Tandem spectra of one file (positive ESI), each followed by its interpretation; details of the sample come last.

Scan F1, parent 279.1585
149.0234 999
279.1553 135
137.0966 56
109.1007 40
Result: Tentatively Dibutyl phthalate, CCCCOC(=O)c1ccccc1C(=O)OCCCC or a related isomer (C16H22O4, [M+H]+). Class: Benzene and substituted derivatives. (p = 0.51). RT 21.4 min.
Assigned peaks: 149.0234 = C8H5O3+; 137.0966 = C9H13O+; 109.1007 = C8H13+
Candidates for C16H22O4 [M+H]+, with the chance of each: Dibutyl phthalate, CCCCOC(=O)c1ccccc1C(=O)OCCCC, p=0.51; Diisobutyl phthalate, CC(C)COC(=O)c1ccccc1C(=O)OCC(C)C, p=0.07; MEHP, CCCCC(CC)COC(=O)c1ccccc1C(=O)O, p=0.05; none of these, p=0.37

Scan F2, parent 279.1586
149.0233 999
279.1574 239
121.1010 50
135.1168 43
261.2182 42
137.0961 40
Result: Likely formula C16H22O4 ([M+H]+, ion C16H23O4+). Class: Benzene and substituted derivatives. This scan alone may not settle the call. (p = 0.84). RT 20.1 min.
Assigned peaks: 279.1574 = precursor; 149.0233 = C8H5O3+; 137.0961 = C9H13O+; 135.1168 = C10H15+; 121.1010 = C9H13+
Candidates for C16H22O4 [M+H]+, with the chance of each: Dibutyl phthalate, CCCCOC(=O)c1ccccc1C(=O)OCCCC, p=0.13; Diisobutyl phthalate, CC(C)COC(=O)c1ccccc1C(=O)OCC(C)C, p=0.05; Octyl hydrogen phthalate, CCCCCCCCOC(=O)c1ccccc1C(=O)O, p=0.05; none of these, p=0.77

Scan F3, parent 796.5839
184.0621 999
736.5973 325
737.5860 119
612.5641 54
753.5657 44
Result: Best ion formula, uncertain: C45H83NO8P+. RT 20.0 min.

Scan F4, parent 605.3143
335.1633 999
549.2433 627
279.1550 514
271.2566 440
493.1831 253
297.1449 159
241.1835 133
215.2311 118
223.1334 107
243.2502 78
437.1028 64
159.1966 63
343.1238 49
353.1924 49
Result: Ion formula C33H51O6P2+; adduct and structure open. This scan alone may not settle the call. RT 20.4 min.

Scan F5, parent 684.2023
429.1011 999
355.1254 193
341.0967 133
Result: Likely siloxane background ion. This scan alone may not settle the call. (p = 0.93). RT 21.8 min.

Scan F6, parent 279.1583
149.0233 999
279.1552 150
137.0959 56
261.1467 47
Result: Tentatively Dibutyl phthalate, CCCCOC(=O)c1ccccc1C(=O)OCCCC or a related isomer (C16H22O4, [M+H]+). Class: Benzene and substituted derivatives. (p = 0.50). RT 21.0 min.
Assigned peaks: 149.0233 = C8H5O3+; 137.0959 = C9H13O+
Candidates for C16H22O4 [M+H]+, with the chance of each: Dibutyl phthalate, CCCCOC(=O)c1ccccc1C(=O)OCCCC, p=0.50; Diisobutyl phthalate, CC(C)COC(=O)c1ccccc1C(=O)OCC(C)C, p=0.07; MEHP, CCCCC(CC)COC(=O)c1ccccc1C(=O)O, p=0.05; none of these, p=0.38

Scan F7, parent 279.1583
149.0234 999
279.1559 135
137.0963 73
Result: Tentatively Dibutyl phthalate, CCCCOC(=O)c1ccccc1C(=O)OCCCC or a related isomer (C16H22O4, [M+H]+). Class: Benzene and substituted derivatives. (p = 0.50). RT 21.1 min.
Assigned peaks: 279.1559 = precursor; 149.0234 = C8H5O3+; 137.0963 = C9H13O+
Candidates for C16H22O4 [M+H]+, with the chance of each: Dibutyl phthalate, CCCCOC(=O)c1ccccc1C(=O)OCCCC, p=0.50; Diisobutyl phthalate, CC(C)COC(=O)c1ccccc1C(=O)OCC(C)C, p=0.07; MEHP, CCCCC(CC)COC(=O)c1ccccc1C(=O)O, p=0.05; none of these, p=0.38

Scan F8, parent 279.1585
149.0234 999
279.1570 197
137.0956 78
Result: Tentatively Dibutyl phthalate, CCCCOC(=O)c1ccccc1C(=O)OCCCC or a related isomer (C16H22O4, [M+H]+). Class: Benzene and substituted derivatives. (p = 0.51). RT 20.3 min.
Assigned peaks: 279.1570 = precursor; 149.0234 = C8H5O3+; 137.0956 = C9H13O+
Candidates for C16H22O4 [M+H]+, with the chance of each: Dibutyl phthalate, CCCCOC(=O)c1ccccc1C(=O)OCCCC, p=0.51; Diisobutyl phthalate, CC(C)COC(=O)c1ccccc1C(=O)OCC(C)C, p=0.07; MEHP, CCCCC(CC)COC(=O)c1ccccc1C(=O)O, p=0.05; none of these, p=0.37

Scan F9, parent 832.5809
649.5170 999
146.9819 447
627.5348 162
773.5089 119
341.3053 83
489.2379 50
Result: A weak lead: PC 38:4, C46H84NO8P, [M+Na]+. (p = 0.50). RT 21.0 min.
Assigned peaks: 773.5089 = C43H75NaO8P+ (loss of C3H9N); 627.5348 = C41H71O4+; 489.2379 = C25H39NaO6P+; 341.3053 = C21H41O3+; 146.9819 = C2H5NaO4P+

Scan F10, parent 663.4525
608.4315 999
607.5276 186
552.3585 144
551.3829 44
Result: Ion formula C42H64O4P+; adduct and structure open. This scan alone may not settle the call. RT 21.4 min.

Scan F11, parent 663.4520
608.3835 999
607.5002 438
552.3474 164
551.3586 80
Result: Ion formula C42H64O4P+; adduct and structure open. This scan alone may not settle the call. Some main peaks are unassigned, so the spectrum may be mixed. RT 21.3 min.

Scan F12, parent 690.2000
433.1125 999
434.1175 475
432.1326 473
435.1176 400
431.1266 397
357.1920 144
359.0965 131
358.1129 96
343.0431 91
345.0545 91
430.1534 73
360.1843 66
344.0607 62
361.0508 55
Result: No confident formula. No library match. RT 21.9 min.

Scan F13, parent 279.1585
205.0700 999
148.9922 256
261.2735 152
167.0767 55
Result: Ion formula C16H23O4+; adduct and structure open. This scan alone may not settle the call. Some main peaks are unassigned, so the spectrum may be mixed. RT 21.4 min.

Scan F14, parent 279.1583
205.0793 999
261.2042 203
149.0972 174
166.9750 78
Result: Ion formula C16H23O4+; adduct and structure open. This scan alone may not settle the call. Some main peaks are unassigned, so the spectrum may be mixed. RT 21.1 min.

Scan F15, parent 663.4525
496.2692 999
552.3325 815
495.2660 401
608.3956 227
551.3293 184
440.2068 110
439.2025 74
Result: [M+H]+ of C42H63O4P, probably Tris(2,4-di-tert-butylphenyl)phosphate, CC(C)(C)c1ccc(OP(=O)(Oc2ccc(C(C)(C)C)cc2C(C)(C)C)Oc2ccc(C(C)(C)C)cc2C(C)(C)C)c(C(C)(C)C)c1. RT 21.4 min.

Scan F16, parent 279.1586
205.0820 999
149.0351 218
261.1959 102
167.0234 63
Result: Ion formula C16H23O4+; adduct and structure open. This scan alone may not settle the call. Some main peaks are unassigned, so the spectrum may be mixed. RT 21.6 min.

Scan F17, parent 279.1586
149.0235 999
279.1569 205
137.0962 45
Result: Tentatively Dibutyl phthalate, CCCCOC(=O)c1ccccc1C(=O)OCCCC or a related isomer (C16H22O4, [M+H]+). Class: Benzene and substituted derivatives. (p = 0.51). RT 21.6 min.
Assigned peaks: 279.1569 = precursor; 149.0235 = C8H5O3+; 137.0962 = C9H13O+
Candidates for C16H22O4 [M+H]+, with the chance of each: Dibutyl phthalate, CCCCOC(=O)c1ccccc1C(=O)OCCCC, p=0.51; Diisobutyl phthalate, CC(C)COC(=O)c1ccccc1C(=O)OCC(C)C, p=0.07; MEHP, CCCCC(CC)COC(=O)c1ccccc1C(=O)O, p=0.05; none of these, p=0.37

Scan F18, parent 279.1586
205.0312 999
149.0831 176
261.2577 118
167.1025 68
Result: Ion formula C16H23O4+; adduct and structure open. This scan alone may not settle the call. Some main peaks are unassigned, so the spectrum may be mixed. RT 21.7 min.

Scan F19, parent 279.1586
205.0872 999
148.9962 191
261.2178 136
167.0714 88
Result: Ion formula C16H23O4+; adduct and structure open. This scan alone may not settle the call. RT 20.1 min.

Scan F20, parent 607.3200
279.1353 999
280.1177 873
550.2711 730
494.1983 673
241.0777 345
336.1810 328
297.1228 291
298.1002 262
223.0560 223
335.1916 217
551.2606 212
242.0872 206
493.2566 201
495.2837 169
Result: Best ion formula, uncertain: C33H51O6P2+. The selected precursor is its M+2 isotope peak. RT 20.5 min.

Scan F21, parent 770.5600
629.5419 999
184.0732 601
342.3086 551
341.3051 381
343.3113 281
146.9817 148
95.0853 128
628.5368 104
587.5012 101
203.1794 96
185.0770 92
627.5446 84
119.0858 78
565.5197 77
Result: Mass differences fit C2H8NO4P to 629.5419. By mass alone: 119.0858 C9H11+, 95.0853 C7H11+. No confident formula. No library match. RT 21.3 min.

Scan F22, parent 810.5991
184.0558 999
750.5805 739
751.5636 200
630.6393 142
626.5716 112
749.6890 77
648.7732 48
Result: Best ion formula, uncertain: C46H85NO8P+. This scan alone may not settle the call. Some main peaks are unassigned, so the spectrum may be mixed. RT 21.1 min.

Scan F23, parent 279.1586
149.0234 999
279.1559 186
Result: Likely formula C16H22O4 ([M+H]+, ion C16H23O4+). This scan alone may not settle the call. (p = 0.78). RT 21.7 min.
Assigned peaks: 279.1559 = precursor; 149.0234 = C8H5O3+
Candidates for C16H22O4 [M+H]+, with the chance of each: Dibutyl phthalate, CCCCOC(=O)c1ccccc1C(=O)OCCCC, p=0.29; Diisobutyl phthalate, CC(C)COC(=O)c1ccccc1C(=O)OCC(C)C, p=0.08; Octyl hydrogen phthalate, CCCCCCCCOC(=O)c1ccccc1C(=O)O, p=0.05; Butyl isobutyl phthalate, CCCCOC(=O)c1ccccc1C(=O)OCC(C)C, p=0.03; none of these, p=0.55

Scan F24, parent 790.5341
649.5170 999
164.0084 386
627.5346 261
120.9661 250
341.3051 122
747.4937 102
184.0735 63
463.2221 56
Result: Best ion formula, uncertain: C43H78NNaO8P+. Class: Glycerophospholipids. (p = 0.82). RT 21.4 min.
Assigned peaks: 747.4937 = C41H73NaO8P+ (loss of C2H5N); 463.2221 = C23H37NaO6P+; 341.3051 = C21H41O3+; 164.0084 = C2H8NNaO4P+

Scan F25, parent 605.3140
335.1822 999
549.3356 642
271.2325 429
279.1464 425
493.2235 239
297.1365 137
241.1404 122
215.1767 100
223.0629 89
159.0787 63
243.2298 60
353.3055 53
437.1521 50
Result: Ion formula C33H51O6P2+; adduct and structure open. This scan alone may not settle the call. RT 20.6 min.

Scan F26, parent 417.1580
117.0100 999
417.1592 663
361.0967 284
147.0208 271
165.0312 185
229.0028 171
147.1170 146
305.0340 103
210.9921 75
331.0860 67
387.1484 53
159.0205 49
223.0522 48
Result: [M+H]+ of C19H30O6P2; best candidate, uncertain: CC(C)(C)c1ccc(OP2OCC3(COP(O)OC3)CO2)c(C(C)(C)C)c1. (p = 0.57). RT 20.5 min.
Assigned peaks: 417.1592 = precursor; 387.1484 = C18H29O5P2+ (loss of CH2O); 361.0967 = C15H23O6P2+ (loss of C4H8); 331.0860 = C14H21O5P2+ (loss of C5H10O); 305.0340 = C11H15O6P2+; 229.0028 = C5H11O6P2+; 223.0522 = C11H12O3P+; 210.9921 = C5H9O5P2+; 159.0205 = C6H8O3P+; 147.1170 = C11H15+; 147.0208 = C5H8O3P+
Candidates for C19H30O6P2 [M+H]+, with the chance of each: CC(C)(C)c1ccc(OP2OCC3(COP(O)OC3)CO2)c(C(C)(C)C)c1, p=0.57; CC(C)(C)c1cccc(C(C)(C)C)c1OP1OCC2(COP(O)OC2)CO1 (in silico), p=0.03; none of these, p=0.40

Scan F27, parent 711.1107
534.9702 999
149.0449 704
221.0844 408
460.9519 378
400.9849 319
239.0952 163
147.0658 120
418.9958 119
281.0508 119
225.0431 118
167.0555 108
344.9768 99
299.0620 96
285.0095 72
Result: Likely siloxane background ion. (p = 0.95). RT 20.2 min.

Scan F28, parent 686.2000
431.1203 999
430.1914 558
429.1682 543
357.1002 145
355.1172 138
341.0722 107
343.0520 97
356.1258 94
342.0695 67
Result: Likely siloxane background ion. This scan alone may not settle the call. (p = 0.93). RT 21.8 min.

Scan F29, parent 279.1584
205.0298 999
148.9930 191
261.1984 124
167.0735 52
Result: Ion formula C16H23O4+; adduct and structure open. This scan alone may not settle the call. Some main peaks are unassigned, so the spectrum may be mixed. RT 20.0 min.

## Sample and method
Organism or sample type: Homo sapiens
MS platform: LTQ Orbitrap Velos
Run details: extract: chloroform/methanol lipid phase (MPLEx); material: hepatocarcinoma cell line cells; treatment: mock infection (no virus); time: 8 h; method: lipidomics LC-MS/MS positive mode, LTQ Orbitrap Velos
Dataset: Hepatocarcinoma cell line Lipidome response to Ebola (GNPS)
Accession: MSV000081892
